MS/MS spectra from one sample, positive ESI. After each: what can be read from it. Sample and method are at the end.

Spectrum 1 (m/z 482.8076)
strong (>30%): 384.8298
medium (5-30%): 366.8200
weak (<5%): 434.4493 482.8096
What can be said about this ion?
Reads as inorganic or metal-containing ion.

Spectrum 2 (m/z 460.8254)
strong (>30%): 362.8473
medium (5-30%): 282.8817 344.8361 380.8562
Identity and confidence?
Reads as inorganic or metal-containing ion.

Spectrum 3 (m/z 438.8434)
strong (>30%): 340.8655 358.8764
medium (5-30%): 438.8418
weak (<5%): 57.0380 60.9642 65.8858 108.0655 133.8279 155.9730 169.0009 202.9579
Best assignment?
Reads as inorganic or metal-containing ion. A better scan would help confirm this.

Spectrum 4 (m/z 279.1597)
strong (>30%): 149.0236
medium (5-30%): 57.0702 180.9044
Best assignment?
[M+H]+ of C16H22O4; a weak lead is Dibutyl phthalate, CCCCOC(=O)c1ccccc1C(=O)OCCCC or something close to it. Likely class: Benzene and substituted derivatives.
Ranked candidates for C16H22O4 [M+H]+: Dibutyl phthalate, CCCCOC(=O)c1ccccc1C(=O)OCCCC: 67%; Diisobutyl phthalate, CC(C)COC(=O)c1ccccc1C(=O)OCC(C)C: 9%; none of these: 24%
Annotated peaks: 57.0702: C4H9+; 149.0236: C8H5O3+

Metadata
Organism or sample type: Homo sapiens
Instrument: Thermo Q Exactive Orbitrap
Preparation in this study: Single-phase butanol-methanol (1:1) extraction from cell plates with Splash Lipidomix internal standard; CSH C18 reversed-phase UPLC, Q Exactive Orbitrap, positive and negative ESI.
This injection: method: positive polarity, reversed-phase C18; strain: LNCaP AI; material: LNCaP AI cells; extract: butanol-methanol (1:1); chromatography: Reversed phase; Acquity CSH C18 (100 x 2.1mm, 1.7um)
Dataset: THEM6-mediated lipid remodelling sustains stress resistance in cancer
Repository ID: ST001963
